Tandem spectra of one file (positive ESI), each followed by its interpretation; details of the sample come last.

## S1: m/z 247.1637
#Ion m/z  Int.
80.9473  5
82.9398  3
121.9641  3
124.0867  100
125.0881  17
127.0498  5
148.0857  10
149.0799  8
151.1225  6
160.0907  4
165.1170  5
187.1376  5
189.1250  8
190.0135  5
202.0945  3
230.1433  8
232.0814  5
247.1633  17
The ion is C11H23N2O4+. This scan alone may not settle the call. Some main peaks are unassigned, so the spectrum may be mixed. Observed at 9.7 min.

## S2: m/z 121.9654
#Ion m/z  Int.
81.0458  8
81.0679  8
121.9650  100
Likely inorganic or metal-containing ion. This scan alone may not settle the call. Observed at 9.9 min.

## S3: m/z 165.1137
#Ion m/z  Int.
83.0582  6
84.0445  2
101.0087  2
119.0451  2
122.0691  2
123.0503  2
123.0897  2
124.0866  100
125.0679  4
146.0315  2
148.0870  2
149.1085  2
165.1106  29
Tentative composition C8H13N4+. This scan alone may not settle the call. Observed at 9.4 min.
Fragment ions: 124.0866: C6H10N3+ (C2H3N lost)

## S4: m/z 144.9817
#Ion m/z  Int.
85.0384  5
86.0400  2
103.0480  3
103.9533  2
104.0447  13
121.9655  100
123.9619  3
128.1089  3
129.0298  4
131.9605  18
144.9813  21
Likely inorganic or metal-containing ion. Observed at 9.7 min.

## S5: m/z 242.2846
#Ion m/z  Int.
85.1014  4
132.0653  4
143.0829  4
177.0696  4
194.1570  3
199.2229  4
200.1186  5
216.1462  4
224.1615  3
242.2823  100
The ion is C16H36N+. Observed at 9.4 min.

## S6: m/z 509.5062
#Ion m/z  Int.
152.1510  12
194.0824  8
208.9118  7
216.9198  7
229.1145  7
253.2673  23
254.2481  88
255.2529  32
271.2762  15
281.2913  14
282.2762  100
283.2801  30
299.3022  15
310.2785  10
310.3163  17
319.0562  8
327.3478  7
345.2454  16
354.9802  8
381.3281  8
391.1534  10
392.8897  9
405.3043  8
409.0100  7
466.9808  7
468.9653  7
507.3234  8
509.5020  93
Tentative composition C32H65N2O2+. This scan alone may not settle the call. Some main peaks are unassigned, so the spectrum may be mixed. Observed at 9.7 min.

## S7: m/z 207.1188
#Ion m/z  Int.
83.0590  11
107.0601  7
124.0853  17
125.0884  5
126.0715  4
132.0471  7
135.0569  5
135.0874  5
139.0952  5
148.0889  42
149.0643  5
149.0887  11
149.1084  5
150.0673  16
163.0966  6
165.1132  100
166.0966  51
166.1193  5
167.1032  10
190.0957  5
No confident formula. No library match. Observed at 9.3 min.

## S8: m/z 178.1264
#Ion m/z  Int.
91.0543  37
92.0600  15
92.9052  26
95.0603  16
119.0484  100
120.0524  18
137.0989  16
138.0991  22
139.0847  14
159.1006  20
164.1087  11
No confident formula. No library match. Observed at 9.7 min.

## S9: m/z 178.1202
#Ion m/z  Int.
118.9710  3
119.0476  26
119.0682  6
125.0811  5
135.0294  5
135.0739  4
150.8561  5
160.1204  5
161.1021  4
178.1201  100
Tentative composition C9H17NNaO+. This scan alone may not settle the call. Observed at 9.5 min.

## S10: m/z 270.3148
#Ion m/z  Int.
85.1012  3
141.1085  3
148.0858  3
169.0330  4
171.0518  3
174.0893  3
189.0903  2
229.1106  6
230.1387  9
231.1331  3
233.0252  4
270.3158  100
Tentative composition C18H40N+. Observed at 9.3 min.

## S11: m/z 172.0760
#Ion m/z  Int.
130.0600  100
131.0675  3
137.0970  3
Tentative composition C11H10NO+. This scan alone may not settle the call. Some main peaks are unassigned, so the spectrum may be mixed. Observed at 9.3 min.

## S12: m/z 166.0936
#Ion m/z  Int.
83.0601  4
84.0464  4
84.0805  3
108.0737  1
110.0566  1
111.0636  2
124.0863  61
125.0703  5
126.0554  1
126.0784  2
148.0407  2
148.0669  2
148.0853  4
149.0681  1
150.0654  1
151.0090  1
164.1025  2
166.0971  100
By mass alone: 124.0863 C6H10N3+, 83.0601 C4H7N2+. No confident formula. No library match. Observed at 9.3 min.

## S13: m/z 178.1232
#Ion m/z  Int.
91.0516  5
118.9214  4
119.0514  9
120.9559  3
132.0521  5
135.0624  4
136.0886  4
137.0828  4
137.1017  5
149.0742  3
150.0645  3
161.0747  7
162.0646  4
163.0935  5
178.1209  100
The ion is C11H16NO+. This scan alone may not settle the call. Observed at 9.6 min.

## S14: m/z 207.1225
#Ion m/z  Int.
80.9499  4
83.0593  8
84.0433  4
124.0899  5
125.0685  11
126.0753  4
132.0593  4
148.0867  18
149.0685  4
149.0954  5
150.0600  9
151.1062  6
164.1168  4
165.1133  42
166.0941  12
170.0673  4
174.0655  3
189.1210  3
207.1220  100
No confident formula. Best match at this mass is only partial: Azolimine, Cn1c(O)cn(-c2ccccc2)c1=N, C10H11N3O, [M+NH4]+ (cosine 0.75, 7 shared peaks). Observed at 9.3 min.

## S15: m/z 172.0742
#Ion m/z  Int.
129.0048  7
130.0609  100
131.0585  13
Tentative composition C9H11NNaO+. This scan alone may not settle the call. Some main peaks are unassigned, so the spectrum may be mixed. Observed at 9.4 min.

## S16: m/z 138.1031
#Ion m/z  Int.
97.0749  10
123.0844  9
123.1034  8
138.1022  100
The ion is C7H12N3+. This scan alone may not settle the call. Observed at 9.7 min.

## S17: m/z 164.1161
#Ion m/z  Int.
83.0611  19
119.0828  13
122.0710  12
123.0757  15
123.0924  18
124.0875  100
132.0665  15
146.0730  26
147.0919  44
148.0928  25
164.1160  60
By mass alone: 83.0611 C4H7N2+. No confident formula. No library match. Observed at 9.7 min.

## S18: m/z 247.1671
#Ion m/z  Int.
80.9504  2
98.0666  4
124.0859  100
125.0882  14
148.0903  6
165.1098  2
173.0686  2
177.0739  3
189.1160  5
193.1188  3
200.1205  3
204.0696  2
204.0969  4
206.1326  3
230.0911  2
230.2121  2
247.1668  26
Tentative composition C12H19N6+. This scan alone may not settle the call. Observed at 9.6 min.
Fragment ions: 124.0859: C6H10N3+; 247.1668: C12H19N6+ (precursor)

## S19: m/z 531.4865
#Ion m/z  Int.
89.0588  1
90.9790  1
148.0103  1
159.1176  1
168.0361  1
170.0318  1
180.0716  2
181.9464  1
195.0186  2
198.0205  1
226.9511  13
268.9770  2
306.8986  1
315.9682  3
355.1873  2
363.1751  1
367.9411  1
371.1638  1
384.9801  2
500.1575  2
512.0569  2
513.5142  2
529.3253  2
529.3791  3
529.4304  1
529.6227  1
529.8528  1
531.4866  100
Tentative composition C32H64N2NaO2+. Another ion of the same compound would help confirm this. Observed at 9.7 min.

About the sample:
Organism: Homo sapiens
Instrument: maXis
Study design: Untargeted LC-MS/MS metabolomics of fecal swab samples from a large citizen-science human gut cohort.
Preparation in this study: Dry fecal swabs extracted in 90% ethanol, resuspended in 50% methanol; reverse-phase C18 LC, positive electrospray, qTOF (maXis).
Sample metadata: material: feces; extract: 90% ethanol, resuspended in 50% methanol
Dataset: AmericanGut3K dataset
MassIVE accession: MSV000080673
